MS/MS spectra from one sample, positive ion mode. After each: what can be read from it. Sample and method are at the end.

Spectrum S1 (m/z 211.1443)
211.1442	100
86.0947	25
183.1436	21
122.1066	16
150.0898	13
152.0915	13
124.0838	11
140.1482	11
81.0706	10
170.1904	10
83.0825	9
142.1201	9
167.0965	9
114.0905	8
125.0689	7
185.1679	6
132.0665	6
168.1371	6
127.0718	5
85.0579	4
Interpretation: C11H19N2O2+; most likely C11H18N2O2 as [M+H]+. No structure assigned. Retention 9.3 min.

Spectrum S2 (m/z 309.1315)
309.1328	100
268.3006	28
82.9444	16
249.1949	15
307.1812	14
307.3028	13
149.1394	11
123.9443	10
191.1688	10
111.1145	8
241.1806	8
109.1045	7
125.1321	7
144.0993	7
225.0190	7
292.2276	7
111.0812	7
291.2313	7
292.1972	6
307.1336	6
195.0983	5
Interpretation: Fragments with one fitting formula: 149.1394 C5H17N4O+, 125.1321 C9H17+, 111.0812 C7H11O+. Retention 9.3 min.

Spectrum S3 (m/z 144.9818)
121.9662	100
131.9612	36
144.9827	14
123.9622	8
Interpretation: Reads as inorganic or metal-containing ion. Confidence 0.80. Retention 9.4 min.

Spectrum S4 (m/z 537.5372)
282.2804	100	C18H36NO+
299.3051	42	C18H39N2O+
281.2951	23	C18H37N2+
537.5407	23
283.2818	13
253.2698	6
519.5173	4
223.0615	4
Interpretation: Tentatively N-[2-(hexadecanoylamino)ethyl]hexadecanamide, CCCCCCCCCCCCCCCC(=O)NCCNC(=O)CCCCCCCCCCCCCCC or a related isomer (C34H68N2O2, [M+H]+). Confidence 0.52. Retention 9.4 min.
Chance of each structure for C34H68N2O2 [M+H]+: N-[2-(hexadecanoylamino)ethyl]hexadecanamide, CCCCCCCCCCCCCCCC(=O)NCCNC(=O)CCCCCCCCCCCCCCC: 40% | none of these: 60%

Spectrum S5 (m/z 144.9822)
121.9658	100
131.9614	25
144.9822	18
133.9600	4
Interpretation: Reads as inorganic or metal-containing ion. Confidence 0.80. Retention 9.4 min.

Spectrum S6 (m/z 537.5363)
282.2791	100	C18H36NO+
299.3049	55	C18H39N2O+
537.5352	43	C34H69N2O2+ (precursor)
281.2957	34	C18H37N2+
283.2867	28
300.3112	12
282.3212	7
489.8084	5
251.0533	4
303.1087	4
346.9730	3
520.5064	3
101.0041	3
355.0665	3
369.1586	3
Interpretation: Tentatively N-[2-(hexadecanoylamino)ethyl]hexadecanamide, CCCCCCCCCCCCCCCC(=O)NCCNC(=O)CCCCCCCCCCCCCCC or a related isomer (C34H68N2O2, [M+H]+). Confidence 0.64. Retention 9.4 min.
Chance of each structure for C34H68N2O2 [M+H]+: N-[2-(hexadecanoylamino)ethyl]hexadecanamide, CCCCCCCCCCCCCCCC(=O)NCCNC(=O)CCCCCCCCCCCCCCC: 64% | none of these: 36%

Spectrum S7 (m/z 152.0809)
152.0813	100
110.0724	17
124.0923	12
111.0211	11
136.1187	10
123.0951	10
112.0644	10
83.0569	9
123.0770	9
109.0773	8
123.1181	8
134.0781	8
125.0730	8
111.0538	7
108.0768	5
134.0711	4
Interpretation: Ion formula probably C7H10N3O+. This scan alone may not settle the call. Retention 9.5 min.

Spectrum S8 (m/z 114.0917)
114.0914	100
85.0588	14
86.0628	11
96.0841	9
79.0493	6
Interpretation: Ion formula probably C6H12NO+. Retention 9.5 min.

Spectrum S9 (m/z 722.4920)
685.4355	100
663.4526	79	C42H64O4P+ (loss of C2H5NO)
495.2679	52	C30H40O4P+
664.4568	39
439.2032	34	C26H32O4P+
607.3939	24
327.0781	22
686.4429	21	C44H63O4P+•
496.2691	18
383.1414	15
440.2044	11
251.0500	10
551.3300	10	C34H48O4P+ (loss of C10H21NO)
665.4643	8	C42H66O4P+ (loss of C2H3NO)
608.3903	6
328.0785	4
Interpretation: Ion formula probably C44H69NO5P+. Confidence 0.58. Retention 9.6 min.

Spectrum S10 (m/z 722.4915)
685.4355	100
663.4561	65	C42H64O4P+ (loss of C2H5NO)
439.2048	45	C26H32O4P+
495.2654	40	C30H40O4P+
686.4411	27
664.4559	22	C42H65O4P+•
327.0749	21	C18H16O4P+
607.3958	19
251.0466	18
383.1408	17
551.3346	13
496.2643	11
608.3959	10
666.4943	8	C42H69NO3P+ (loss of C2O2)
328.0862	7
440.1922	7
497.2655	6
609.3890	6
552.2540	6
665.4548	6
552.3296	5
165.1356	5
245.0259	5
665.4946	5
340.9791	5
457.2729	5
90.9786	4
219.1089	4
Interpretation: Ion formula probably C44H69NO5P+. Confidence 0.58. Retention 9.6 min.

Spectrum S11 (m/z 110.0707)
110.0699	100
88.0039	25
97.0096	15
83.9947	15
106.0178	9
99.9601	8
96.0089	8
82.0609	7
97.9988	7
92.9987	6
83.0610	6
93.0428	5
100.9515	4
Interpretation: Composition C5H8N3+; not identified further. This scan alone may not settle the call. Retention 9.6 min.

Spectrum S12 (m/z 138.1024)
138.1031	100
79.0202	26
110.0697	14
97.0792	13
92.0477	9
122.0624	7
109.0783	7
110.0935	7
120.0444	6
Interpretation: Ion formula probably C7H12N3+. Retention 9.6 min.

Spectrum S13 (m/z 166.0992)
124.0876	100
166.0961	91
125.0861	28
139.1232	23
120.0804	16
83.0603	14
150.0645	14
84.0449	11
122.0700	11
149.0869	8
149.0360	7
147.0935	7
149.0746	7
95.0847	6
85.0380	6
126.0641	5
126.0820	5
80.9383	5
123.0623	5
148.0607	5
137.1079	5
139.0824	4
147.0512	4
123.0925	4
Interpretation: Neutral losses: C2H2O to 124.0876. Fragments with one fitting formula: 84.0449 C4H6NO+, 83.0603 C4H7N2+. Retention 9.6 min.

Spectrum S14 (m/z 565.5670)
282.2797	100	C18H36NO+
565.5637	82	C36H73N2O2+ (precursor)
299.3060	67	C18H39N2O+
327.3373	64	C20H43N2O+
310.3101	63	C20H40NO+
309.3270	50	C20H41N2+
281.2954	44	C18H37N2+
283.2862	41
311.3135	34
300.3093	15
328.3310	11
563.3793	11
440.4219	10
109.0989	10
547.5631	10
378.2799	9
121.0996	9	C9H13+
282.1952	9
534.9202	7
175.0897	7
312.3412	7
90.9774	7
165.1035	7
393.0503	7
533.4103	7
282.1000	7
524.9185	7
221.1166	6
Interpretation: Tentatively N-[2-(hexadecanoylamino)ethyl]octadecanamide, CCCCCCCCCCCCCCCCCC(=O)NCCNC(=O)CCCCCCCCCCCCCCC or a related isomer (C36H72N2O2, [M+H]+). Confidence 0.70. Retention 9.7 min.
Chance of each structure for C36H72N2O2 [M+H]+: N-[2-(hexadecanoylamino)ethyl]octadecanamide, CCCCCCCCCCCCCCCCCC(=O)NCCNC(=O)CCCCCCCCCCCCCCC: 70% | none of these: 30%

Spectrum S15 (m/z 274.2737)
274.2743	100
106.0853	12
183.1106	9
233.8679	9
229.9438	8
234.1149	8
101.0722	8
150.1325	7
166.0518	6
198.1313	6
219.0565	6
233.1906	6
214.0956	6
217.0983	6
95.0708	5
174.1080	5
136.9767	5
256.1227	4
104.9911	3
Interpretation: Composition C16H36NO2+; not identified further. Retention 9.7 min.

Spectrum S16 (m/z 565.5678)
310.3105	100	C20H40NO+
282.2791	87	C18H36NO+
565.5668	74	C36H73N2O2+ (precursor)
299.3018	52
327.3400	43
283.2797	38
281.2933	30	C18H37N2+
309.3271	24	C20H41N2+
563.3872	14
109.1005	12	C8H13+
311.3117	12
328.3386	8
488.3894	8
243.9449	7
309.2888	7	C19H37N2O+
394.2676	6
345.2508	6
191.0702	6
226.9530	6
311.2656	6
505.3643	6
286.0783	6
310.2462	6
329.3223	6
548.5602	5
222.1183	5
404.3329	5
524.5922	5
Interpretation: Likely N-[2-(hexadecanoylamino)ethyl]octadecanamide, CCCCCCCCCCCCCCCCCC(=O)NCCNC(=O)CCCCCCCCCCCCCCC or a close isomer (C36H72N2O2, [M+H]+). This scan alone may not settle the call. Confidence 0.74. Retention 9.7 min.
Chance of each structure for C36H72N2O2 [M+H]+: N-[2-(hexadecanoylamino)ethyl]octadecanamide, CCCCCCCCCCCCCCCCCC(=O)NCCNC(=O)CCCCCCCCCCCCCCC: 74% | none of these: 26%

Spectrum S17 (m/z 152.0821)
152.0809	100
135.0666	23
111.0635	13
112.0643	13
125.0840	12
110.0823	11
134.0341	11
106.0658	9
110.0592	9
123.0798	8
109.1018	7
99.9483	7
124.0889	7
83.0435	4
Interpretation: Ion formula probably C7H10N3O+. This scan alone may not settle the call. Retention 9.7 min.

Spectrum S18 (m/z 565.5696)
282.2777	100	C18H36NO+
310.3087	91	C20H40NO+
565.5613	60	C36H73N2O2+ (precursor)
327.3387	36
299.3060	32	C18H39N2O+
281.2929	26	C18H37N2+
309.3271	26	C20H41N2+
283.2766	25
311.3130	18
80.9463	10
282.3113	9
309.3669	8
210.9934	8
226.9541	8
216.9331	7
153.0886	7
205.0840	7
356.1009	7
430.9926	7
282.2281	6
328.3241	6
259.1655	6
562.3974	6
123.1110	6
321.2000	6
437.1957	6
563.3616	6
223.0683	5
Interpretation: Tentatively N-[2-(hexadecanoylamino)ethyl]octadecanamide, CCCCCCCCCCCCCCCCCC(=O)NCCNC(=O)CCCCCCCCCCCCCCC or a related isomer (C36H72N2O2, [M+H]+). This scan alone may not settle the call. Confidence 0.63. Retention 9.7 min.
Chance of each structure for C36H72N2O2 [M+H]+: N-[2-(hexadecanoylamino)ethyl]octadecanamide, CCCCCCCCCCCCCCCCCC(=O)NCCNC(=O)CCCCCCCCCCCCCCC: 63% | none of these: 37%

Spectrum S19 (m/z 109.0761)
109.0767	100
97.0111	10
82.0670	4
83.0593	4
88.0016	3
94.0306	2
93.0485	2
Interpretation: C6H9N2+; most likely C6H8N2 as [M+H]+. No structure assigned. Retention 9.7 min.

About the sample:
MS platform: maXis
Study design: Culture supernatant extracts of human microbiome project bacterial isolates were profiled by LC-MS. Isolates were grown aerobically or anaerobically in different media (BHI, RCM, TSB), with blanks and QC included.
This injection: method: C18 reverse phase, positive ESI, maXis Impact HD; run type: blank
Dataset: HMP cultures full set
